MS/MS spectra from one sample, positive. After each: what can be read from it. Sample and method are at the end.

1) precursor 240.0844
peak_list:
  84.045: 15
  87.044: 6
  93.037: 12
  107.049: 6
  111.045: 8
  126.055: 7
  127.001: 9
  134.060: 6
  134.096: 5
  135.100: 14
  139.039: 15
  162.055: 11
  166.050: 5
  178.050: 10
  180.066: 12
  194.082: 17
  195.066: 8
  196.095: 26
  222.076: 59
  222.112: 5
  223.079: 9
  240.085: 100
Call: Losses from the precursor: CO2 to 196.095. Composition C9H15NNaO5+; not identified further. Another ion of the same compound would help confirm this. Observed at 7.3 min.

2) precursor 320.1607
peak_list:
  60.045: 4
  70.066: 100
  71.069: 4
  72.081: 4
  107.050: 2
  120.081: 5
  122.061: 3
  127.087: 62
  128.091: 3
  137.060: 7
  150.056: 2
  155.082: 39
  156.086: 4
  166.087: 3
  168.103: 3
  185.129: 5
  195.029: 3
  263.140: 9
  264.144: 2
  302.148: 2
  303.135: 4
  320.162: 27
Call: Main product ions: 263.140 C14H19N2O3+, 185.129 C9H17N2O2+, 155.082 C7H11N2O2+, 137.060 C8H9O2+, 127.087 C6H11N2O+, 70.066 C4H8N+. [M+H]+ of C16H21N3O4; probably Gly-Pro-Phe, NCC(=O)N1CCCC1C(=O)NC(Cc1ccccc1)C(=O)O or a near isomer. Observed at 7.3 min.
Possible structures for C16H21N3O4 [M+H]+ (probability): Gly-Pro-Phe, NCC(=O)N1CCCC1C(=O)NC(Cc1ccccc1)C(=O)O (77%); something else (23%)

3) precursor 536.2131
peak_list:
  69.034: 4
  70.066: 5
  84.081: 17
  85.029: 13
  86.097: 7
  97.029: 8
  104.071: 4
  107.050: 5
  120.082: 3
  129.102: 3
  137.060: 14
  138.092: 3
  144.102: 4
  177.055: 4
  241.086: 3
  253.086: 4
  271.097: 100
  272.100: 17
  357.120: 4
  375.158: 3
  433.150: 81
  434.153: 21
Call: Low-mass fragments fit 97.029 C5H5O2+, 86.097 C5H12N+, 85.029 C4H5O2+, 84.081 C5H10N+, 70.066 C4H8N+. Possible markers: 84.081 (lysine or pipecolate immonium). No formula scored well. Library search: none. Observed at 7.3 min.

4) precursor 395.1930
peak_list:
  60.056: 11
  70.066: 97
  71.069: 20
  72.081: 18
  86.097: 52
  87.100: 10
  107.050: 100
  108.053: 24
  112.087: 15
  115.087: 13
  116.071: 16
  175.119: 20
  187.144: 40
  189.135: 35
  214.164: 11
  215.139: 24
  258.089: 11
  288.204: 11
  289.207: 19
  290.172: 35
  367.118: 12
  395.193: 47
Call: C18H27N4O6+; most likely C18H26N4O6 as [M+H]+. No structure assigned. A better scan would help confirm this. Observed at 7.4 min.

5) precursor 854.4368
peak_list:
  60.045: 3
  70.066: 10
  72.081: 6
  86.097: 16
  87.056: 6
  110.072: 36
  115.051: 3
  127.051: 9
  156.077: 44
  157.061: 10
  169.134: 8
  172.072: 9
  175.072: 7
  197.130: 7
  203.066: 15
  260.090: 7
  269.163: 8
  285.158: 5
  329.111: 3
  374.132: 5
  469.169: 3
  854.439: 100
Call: Main product ions: 156.077 C6H10N3O2+, 110.072 C5H8N3+, 86.097 C5H12N+. Best ion formula, uncertain: C36H60N11O13+. Observed at 7.4 min.

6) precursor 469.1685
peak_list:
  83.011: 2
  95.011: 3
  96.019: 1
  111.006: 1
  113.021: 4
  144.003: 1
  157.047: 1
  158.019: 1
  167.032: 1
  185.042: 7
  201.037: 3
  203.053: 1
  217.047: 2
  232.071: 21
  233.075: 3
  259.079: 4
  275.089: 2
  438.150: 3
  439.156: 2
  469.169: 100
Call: Fragments: 185.042 C6H10NaO5+, 113.021 C3H6NaO3+. Tentatively COc1cc(C=CCO)cc(OC)c1OC(CO)COC1OC(CO)C(O)C(O)C1O or a related isomer (C20H30O11, [M+Na]+). Class: Organooxygen compounds. Observed at 7.4 min.
Possible structures for C20H30O11 [M+Na]+ (probability): COc1cc(C=CCO)cc(OC)c1OC(CO)COC1OC(CO)C(O)C(O)C1O (65%); something else (35%)

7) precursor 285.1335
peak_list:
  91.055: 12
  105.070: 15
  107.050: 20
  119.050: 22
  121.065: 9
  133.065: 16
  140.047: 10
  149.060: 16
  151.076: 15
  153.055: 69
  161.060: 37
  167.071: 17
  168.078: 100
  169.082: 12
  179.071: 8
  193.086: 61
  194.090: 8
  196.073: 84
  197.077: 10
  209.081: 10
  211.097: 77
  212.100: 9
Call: Losses from the precursor: C6H12O6 to 105.070. Main product ions: 211.097 C11H15O4+, 193.086 C11H13O3+, 153.055 C8H9O3+, 119.050 C8H7O+. C14H21O6+; most likely C14H20O6 as [M+H]+. No structure assigned. Observed at 7.4 min.

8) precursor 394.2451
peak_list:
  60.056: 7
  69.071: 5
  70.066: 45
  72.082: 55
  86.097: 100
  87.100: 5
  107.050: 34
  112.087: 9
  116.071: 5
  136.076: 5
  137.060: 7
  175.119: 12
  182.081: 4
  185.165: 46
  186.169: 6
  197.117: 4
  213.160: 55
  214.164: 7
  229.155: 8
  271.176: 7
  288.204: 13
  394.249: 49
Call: Low-mass fragments fit 116.071 C5H10NO2+, 112.087 C5H10N3+, 107.050 C7H7O+, 86.097 C5H12N+, 72.082 C4H10N+, 70.066 C4H8N+, 69.071 C5H9+. Possible markers: 86.097 (leucine or isoleucine immonium), 70.066 (proline immonium). Formula candidates: C19H32N5O4+, score 0.36. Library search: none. Observed at 7.4 min.

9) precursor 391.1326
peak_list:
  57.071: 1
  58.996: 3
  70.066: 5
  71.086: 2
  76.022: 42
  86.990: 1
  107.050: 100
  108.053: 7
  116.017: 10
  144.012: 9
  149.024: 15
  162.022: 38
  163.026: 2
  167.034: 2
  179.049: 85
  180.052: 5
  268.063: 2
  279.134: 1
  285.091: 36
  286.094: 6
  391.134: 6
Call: Fragments: 179.049 C5H11N2O3S+, 107.050 C7H7O+, 76.022 C2H6NS+. C19H23N2O5S+; most likely C19H22N2O5S as [M+H]+. No structure assigned. Observed at 7.4 min.

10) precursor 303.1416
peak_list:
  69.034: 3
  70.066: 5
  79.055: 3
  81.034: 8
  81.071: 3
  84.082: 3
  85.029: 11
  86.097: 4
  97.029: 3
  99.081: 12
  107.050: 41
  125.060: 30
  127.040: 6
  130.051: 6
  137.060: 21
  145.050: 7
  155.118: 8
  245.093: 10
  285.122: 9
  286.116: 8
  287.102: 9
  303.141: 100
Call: Losses from the precursor: NH3 to 286.116. Low-mass fragments fit 155.118 C8H15N2O+, 130.051 C5H8NO3+, 125.060 C7H9O2+, 107.050 C7H7O+, 99.081 C6H11O+, 85.029 C4H5O2+, 81.034 C5H5O+, 70.066 C4H8N+. Formula candidates: C10H19N6O5+, score 0.52. If right, neutral C10H18N6O5, [M+H]+. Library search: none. Observed at 7.4 min.

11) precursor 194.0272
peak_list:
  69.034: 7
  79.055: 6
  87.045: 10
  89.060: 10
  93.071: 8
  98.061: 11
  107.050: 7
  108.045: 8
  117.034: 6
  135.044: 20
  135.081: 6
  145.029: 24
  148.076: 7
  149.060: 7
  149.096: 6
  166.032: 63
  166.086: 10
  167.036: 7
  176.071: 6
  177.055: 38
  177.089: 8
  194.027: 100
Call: Losses from the precursor: CO to 166.032. Low-mass fragments fit 108.045 C6H6NO+, 107.050 C7H7O+, 79.055 C6H7+, 69.034 C4H5O+. No formula scored well. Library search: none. Observed at 7.4 min.

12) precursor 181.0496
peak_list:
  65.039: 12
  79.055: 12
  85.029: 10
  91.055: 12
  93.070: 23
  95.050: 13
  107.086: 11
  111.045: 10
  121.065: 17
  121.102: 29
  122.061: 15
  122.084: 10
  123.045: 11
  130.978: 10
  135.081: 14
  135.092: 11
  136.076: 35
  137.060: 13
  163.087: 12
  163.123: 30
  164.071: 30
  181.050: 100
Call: Losses from the precursor: CO2 to 137.060, C3H2O3 to 95.050. Best ion formula, uncertain: C9H9O4+. May be an in-source fragment. Observed at 7.4 min.

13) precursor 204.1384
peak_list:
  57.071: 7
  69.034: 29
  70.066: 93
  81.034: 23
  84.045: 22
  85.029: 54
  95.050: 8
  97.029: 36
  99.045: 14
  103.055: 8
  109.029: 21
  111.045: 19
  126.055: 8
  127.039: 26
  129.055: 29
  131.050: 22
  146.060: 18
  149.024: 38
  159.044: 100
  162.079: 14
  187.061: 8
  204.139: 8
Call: Fragment formulas: 81.034 C5H5O+, 70.066 C4H8N+, 69.034 C4H5O+. C13H18NO+; most likely C13H17NO as [M+H]+. No structure assigned. Much of the strong signal is not assigned to this ion. Observed at 7.4 min.

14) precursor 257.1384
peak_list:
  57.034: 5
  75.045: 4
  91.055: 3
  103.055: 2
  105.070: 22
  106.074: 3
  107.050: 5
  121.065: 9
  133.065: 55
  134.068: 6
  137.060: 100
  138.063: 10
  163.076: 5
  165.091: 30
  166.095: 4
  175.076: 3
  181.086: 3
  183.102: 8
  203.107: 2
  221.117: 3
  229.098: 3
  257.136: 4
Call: Fragments: 165.091 C10H13O2+, 137.060 C8H9O2+, 133.065 C9H9O+, 105.070 C8H9+. [M+H]+ of C13H20O5; best candidate, uncertain: 2-[4-(3-Hydroxypropyl)-2-methoxyphenoxy]-1,3-propanediol, COc1cc(CCCO)ccc1OC(CO)CO. Observed at 7.4 min.
Possible structures for C13H20O5 [M+H]+ (probability): 2-[4-(3-Hydroxypropyl)-2-methoxyphenoxy]-1,3-propanediol, COc1cc(CCCO)ccc1OC(CO)CO (63%); something else (37%)

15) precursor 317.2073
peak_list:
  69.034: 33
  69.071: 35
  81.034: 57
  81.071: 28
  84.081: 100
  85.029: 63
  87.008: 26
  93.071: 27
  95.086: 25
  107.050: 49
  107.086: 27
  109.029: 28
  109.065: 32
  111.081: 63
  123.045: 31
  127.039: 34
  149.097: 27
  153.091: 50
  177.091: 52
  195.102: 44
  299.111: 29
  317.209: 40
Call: Low-mass fragments fit 127.039 C6H7O3+, 111.081 C7H11O+, 109.065 C7H9O+, 107.050 C7H7O+, 85.029 C4H5O2+, 84.081 C5H10N+, 81.034 C5H5O+, 69.034 C4H5O+. Possible markers: 84.081 (lysine or pipecolate immonium). Formula candidates: C15H29N2O5+, score 0.45. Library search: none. Observed at 7.4 min.

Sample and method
Species: Cyrtopodium glutiniferum
Instrument: Q Exactive Plus
Study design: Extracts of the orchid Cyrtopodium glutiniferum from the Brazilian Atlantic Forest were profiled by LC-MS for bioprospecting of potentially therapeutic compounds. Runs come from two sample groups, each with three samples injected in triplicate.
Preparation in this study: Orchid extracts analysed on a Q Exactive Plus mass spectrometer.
Project: Cyrtopodium glutiniferum Atlantic Forest
